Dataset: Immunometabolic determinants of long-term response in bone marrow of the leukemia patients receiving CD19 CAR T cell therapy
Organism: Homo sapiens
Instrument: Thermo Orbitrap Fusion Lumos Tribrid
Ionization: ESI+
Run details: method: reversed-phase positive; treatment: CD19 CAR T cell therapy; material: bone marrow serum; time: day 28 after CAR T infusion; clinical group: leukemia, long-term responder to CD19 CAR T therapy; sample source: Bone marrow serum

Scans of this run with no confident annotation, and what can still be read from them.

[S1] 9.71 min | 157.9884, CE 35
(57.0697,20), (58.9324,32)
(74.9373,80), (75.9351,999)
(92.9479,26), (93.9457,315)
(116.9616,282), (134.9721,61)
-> Likely inorganic or metal-containing ion.

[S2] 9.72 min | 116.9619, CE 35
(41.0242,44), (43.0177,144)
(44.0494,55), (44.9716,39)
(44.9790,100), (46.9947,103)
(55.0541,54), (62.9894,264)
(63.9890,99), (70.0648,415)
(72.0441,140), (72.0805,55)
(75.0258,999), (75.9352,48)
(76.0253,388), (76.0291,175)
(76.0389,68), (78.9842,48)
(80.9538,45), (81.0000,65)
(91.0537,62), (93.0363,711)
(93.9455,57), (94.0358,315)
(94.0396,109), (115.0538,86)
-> No annotation.

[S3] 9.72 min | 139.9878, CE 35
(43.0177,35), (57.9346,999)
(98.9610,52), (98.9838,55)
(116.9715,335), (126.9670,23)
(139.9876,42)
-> Likely inorganic or metal-containing ion.

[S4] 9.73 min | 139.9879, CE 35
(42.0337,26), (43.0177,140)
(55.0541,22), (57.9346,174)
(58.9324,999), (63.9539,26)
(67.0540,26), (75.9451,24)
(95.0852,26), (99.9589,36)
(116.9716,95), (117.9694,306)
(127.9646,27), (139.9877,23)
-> Likely inorganic or metal-containing ion.

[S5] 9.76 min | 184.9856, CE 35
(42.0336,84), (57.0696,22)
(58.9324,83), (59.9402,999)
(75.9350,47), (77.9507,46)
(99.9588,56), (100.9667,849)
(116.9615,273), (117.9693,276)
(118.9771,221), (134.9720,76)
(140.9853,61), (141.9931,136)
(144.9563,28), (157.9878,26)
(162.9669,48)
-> Likely inorganic or metal-containing ion.

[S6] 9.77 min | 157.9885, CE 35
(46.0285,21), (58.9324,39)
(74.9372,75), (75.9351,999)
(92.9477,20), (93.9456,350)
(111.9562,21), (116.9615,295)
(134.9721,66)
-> Likely inorganic or metal-containing ion.

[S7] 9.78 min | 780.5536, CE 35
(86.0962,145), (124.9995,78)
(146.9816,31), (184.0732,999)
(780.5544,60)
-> Ion formula probably C42H80NNaO8P+. Another ion of the same compound would help confirm this.

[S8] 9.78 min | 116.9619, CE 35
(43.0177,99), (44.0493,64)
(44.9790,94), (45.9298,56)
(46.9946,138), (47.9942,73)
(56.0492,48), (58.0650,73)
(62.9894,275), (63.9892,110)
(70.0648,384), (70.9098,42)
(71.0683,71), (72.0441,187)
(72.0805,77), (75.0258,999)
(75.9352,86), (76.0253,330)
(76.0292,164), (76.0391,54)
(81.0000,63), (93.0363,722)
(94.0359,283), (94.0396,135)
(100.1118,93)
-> Not annotated.

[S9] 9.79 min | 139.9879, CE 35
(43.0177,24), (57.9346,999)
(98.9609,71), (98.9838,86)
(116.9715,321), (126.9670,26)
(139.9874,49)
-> Likely inorganic or metal-containing ion.

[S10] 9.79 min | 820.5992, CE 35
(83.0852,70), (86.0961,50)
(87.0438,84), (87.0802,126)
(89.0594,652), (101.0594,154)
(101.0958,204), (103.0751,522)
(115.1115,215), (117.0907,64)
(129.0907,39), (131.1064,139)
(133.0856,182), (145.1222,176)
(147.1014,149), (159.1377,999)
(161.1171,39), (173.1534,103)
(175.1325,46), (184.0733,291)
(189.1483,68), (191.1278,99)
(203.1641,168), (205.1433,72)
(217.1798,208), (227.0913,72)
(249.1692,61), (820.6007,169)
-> Ion formula probably C40H86NO15+. This spectrum alone may not be enough to confirm it.
Candidates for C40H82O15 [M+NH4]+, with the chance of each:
CCCCCCCCCCCCOCCOCCOCCOCCOCCOCCOCCOCCOCCOCCOCCOCCOCCOCCO: 0.39
other: 0.61

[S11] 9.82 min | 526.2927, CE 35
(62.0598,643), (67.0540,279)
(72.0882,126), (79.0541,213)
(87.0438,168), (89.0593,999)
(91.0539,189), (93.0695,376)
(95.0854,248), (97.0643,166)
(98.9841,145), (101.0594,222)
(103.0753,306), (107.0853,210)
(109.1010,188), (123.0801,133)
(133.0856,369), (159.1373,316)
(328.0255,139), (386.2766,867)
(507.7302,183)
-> Tentatively the lipid LPE 22:6 (C27H44NO7P, [M+H]+). A better scan would help confirm this.

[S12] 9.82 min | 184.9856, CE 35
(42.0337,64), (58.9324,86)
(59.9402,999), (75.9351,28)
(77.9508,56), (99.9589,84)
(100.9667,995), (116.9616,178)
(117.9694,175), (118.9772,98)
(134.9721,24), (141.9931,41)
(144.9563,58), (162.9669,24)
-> Likely inorganic or metal-containing ion.

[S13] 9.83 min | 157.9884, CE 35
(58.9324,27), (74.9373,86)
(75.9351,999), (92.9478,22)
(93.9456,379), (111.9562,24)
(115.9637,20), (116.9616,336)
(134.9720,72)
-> Likely inorganic or metal-containing ion.

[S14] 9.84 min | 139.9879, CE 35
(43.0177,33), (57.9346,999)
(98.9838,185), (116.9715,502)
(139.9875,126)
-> Likely inorganic or metal-containing ion.

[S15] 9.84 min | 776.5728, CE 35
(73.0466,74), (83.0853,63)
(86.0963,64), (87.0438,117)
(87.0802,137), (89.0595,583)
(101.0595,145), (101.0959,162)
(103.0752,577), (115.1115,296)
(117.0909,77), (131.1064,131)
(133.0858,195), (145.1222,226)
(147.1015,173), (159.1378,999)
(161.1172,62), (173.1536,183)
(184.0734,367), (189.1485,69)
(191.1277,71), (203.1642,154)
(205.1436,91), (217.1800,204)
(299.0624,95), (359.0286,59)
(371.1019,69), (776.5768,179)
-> Low-mass fragments fit 159.1378 C9H19O2+, 145.1222 C8H17O2+, 115.1115 C7H15O+, 103.0752 C5H11O2+, 89.0595 C4H9O2+.

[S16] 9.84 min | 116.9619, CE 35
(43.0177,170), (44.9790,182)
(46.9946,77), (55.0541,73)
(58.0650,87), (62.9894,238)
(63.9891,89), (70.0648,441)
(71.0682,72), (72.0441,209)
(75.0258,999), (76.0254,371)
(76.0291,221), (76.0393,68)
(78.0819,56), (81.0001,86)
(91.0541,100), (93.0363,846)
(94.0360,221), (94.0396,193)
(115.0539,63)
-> Unknown.

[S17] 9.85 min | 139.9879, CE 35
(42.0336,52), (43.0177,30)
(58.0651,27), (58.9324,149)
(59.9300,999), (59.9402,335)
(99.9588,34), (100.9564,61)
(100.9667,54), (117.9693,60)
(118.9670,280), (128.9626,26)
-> Likely inorganic or metal-containing ion.

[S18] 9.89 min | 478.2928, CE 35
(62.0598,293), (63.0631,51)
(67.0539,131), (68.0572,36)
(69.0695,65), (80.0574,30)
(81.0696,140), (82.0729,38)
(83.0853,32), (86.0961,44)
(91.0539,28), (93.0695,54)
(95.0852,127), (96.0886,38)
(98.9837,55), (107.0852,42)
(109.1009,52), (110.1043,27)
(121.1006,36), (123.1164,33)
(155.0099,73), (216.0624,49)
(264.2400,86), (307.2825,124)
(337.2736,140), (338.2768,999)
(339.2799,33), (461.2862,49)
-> Neutral losses: C2H8NO4P to 337.2736. Composition C23H45NO7P+; not identified further.

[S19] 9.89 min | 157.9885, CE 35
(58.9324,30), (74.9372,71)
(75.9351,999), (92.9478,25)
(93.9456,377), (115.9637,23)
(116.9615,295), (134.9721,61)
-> Likely inorganic or metal-containing ion.
